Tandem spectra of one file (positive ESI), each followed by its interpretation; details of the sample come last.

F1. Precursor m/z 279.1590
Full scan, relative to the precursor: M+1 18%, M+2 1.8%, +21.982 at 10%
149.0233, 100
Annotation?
Tentatively Dibutyl phthalate, CCCCOC(=O)c1ccccc1C(=O)OCCCC or a related isomer (C16H22O4, [M+H]+). Likely class: Benzene and substituted derivatives. Elutes at 628 s. Energy setting: 30.
Candidates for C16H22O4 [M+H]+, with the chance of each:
Dibutyl phthalate, CCCCOC(=O)c1ccccc1C(=O)OCCCC, p=0.44
Diisobutyl phthalate, CC(C)COC(=O)c1ccccc1C(=O)OCC(C)C, p=0.06
Octyl hydrogen phthalate, CCCCCCCCOC(=O)c1ccccc1C(=O)O, p=0.05
none of these, p=0.45
Peaks:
149.0233 = C8H5O3+

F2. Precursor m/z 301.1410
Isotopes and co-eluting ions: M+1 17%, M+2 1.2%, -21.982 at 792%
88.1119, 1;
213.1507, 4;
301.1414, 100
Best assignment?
Ion formula C16H22NaO4+; adduct and structure open. This ion alone may not settle the call. Elutes at 629 s. Energy setting: 30.

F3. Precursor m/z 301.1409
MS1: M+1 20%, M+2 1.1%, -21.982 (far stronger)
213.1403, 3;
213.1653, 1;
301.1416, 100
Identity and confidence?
Ion formula C16H22NaO4+; adduct and structure open. This ion alone may not settle the call. Elutes at 632 s. Energy setting: 30.

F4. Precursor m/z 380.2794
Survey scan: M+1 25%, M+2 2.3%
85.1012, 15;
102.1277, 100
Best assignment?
Tentative composition C22H38NO4+. Elutes at 633 s. Energy setting: 30.
Peaks:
102.1277 = C6H16N+
85.1012 = C6H13+

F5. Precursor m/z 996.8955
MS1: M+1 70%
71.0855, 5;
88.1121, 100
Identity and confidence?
Tentative composition C64H118NO6+. Elutes at 633 s. Energy setting: 30.
Peaks:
71.0855 = C5H11+

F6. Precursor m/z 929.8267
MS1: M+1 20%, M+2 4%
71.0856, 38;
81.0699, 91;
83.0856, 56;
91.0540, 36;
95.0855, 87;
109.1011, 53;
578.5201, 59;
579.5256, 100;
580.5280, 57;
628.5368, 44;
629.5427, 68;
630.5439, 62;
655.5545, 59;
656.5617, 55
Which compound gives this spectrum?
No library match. No confident formula. Small ions: 109.1011 C8H13+, 95.0855 C7H11+, 91.0540 C7H7+, 83.0856 C6H11+, 81.0699 C6H9+, 71.0856 C5H11+. Possible markers: 91.0540 (benzyl or tropylium). Elutes at 633 s. Energy setting: 30.

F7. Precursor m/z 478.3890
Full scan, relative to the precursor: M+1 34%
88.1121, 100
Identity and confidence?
Tentative composition C29H52NO4+. Elutes at 635 s. Energy setting: 30.
Peaks:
88.1121 = C5H14N+

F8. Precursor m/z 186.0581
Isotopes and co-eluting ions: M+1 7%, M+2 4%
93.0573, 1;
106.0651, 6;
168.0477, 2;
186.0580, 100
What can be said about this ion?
Tentative composition C8H12NO2S+. The call may need more than this one scan. Elutes at 637 s. Energy setting: 30.
Peaks:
186.0580 = C8H12NO2S+ precursor
168.0477 = C8H10NOS+ (loss of H2O)
106.0651 = C7H8N+ (loss of CH4O2S)
93.0573 = C6H7N+•

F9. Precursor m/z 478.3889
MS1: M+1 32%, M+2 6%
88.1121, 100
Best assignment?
Tentative composition C29H52NO4+. Elutes at 638 s. Energy setting: 30.
Peaks:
88.1121 = C5H14N+

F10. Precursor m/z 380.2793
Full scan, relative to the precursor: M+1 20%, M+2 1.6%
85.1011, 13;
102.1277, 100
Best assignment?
Tentative composition C22H38NO4+. Elutes at 638 s. Energy setting: 30.
Peaks:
102.1277 = C6H16N+
85.1011 = C6H13+

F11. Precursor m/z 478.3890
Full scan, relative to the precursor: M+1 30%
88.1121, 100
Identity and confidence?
Ion formula C29H52NO4+; adduct and structure open. Likely class: Steroids and steroid derivatives. A better scan would help confirm this. Elutes at 640 s. Energy setting: 30.
Peaks:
88.1121 = C5H14N+

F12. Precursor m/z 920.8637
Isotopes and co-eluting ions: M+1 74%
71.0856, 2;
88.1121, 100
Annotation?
Tentative composition C58H114NO6+. Elutes at 641 s. Energy setting: 30.

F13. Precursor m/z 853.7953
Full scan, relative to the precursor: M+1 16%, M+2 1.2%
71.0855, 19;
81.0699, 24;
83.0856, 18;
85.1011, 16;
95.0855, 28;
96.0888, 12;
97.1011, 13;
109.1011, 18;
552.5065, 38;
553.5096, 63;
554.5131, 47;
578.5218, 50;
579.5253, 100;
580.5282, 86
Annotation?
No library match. No confident formula. Small ions: 109.1011 C8H13+, 97.1011 C7H13+, 95.0855 C7H11+, 85.1011 C6H13+, 83.0856 C6H11+, 81.0699 C6H9+, 71.0855 C5H11+. Elutes at 642 s. Energy setting: 30.

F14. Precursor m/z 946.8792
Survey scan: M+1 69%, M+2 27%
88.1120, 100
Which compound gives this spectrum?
Tentative composition C60H116NO6+. Elutes at 643 s. Energy setting: 30.

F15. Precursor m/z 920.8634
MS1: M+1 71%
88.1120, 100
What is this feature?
Tentative composition C58H114NO6+. Elutes at 643 s. Energy setting: 30.

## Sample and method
Species: Homo sapiens
MS platform: Thermo Q Exactive HF hybrid Orbitrap
Time: 12 days
Mass range: lowmz
Method: reversed phase C18, positive mode
Treatment: fatty acid supplementation
Material: iPSC-derived cardiomyocytes
Genotype: wild type
Dataset: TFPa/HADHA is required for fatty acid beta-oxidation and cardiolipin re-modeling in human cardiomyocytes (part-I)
